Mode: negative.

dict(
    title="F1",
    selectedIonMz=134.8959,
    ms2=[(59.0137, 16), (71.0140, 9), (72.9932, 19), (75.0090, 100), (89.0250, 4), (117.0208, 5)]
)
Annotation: Unassigned. The spectrum may be mixed. RT 632 s. Collision energy 53.

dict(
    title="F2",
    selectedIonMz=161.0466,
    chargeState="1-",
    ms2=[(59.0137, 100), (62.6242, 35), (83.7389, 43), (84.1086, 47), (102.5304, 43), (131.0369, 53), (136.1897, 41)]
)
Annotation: Ion formula probably C7H5N4O-. Much of the strong signal is not assigned to this ion. RT 661 s. Collision energy 53.

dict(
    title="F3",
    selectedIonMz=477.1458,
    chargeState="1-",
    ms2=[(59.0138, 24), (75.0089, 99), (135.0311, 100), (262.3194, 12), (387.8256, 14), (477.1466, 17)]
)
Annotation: Formula candidates: C17H25N4O12-, score 0.15. RT 674 s. Collision energy 53.

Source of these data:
Organism or sample type: Rattus norvegicus
MS platform: Thermo Q Exactive Orbitrap
Preparation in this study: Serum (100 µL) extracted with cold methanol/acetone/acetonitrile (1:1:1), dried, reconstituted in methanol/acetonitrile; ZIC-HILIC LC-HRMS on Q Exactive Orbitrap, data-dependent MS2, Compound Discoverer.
Material: serum
Health: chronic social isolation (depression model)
Time: 3 weeks treatment
Treatment: vehicle (saline)
Sample: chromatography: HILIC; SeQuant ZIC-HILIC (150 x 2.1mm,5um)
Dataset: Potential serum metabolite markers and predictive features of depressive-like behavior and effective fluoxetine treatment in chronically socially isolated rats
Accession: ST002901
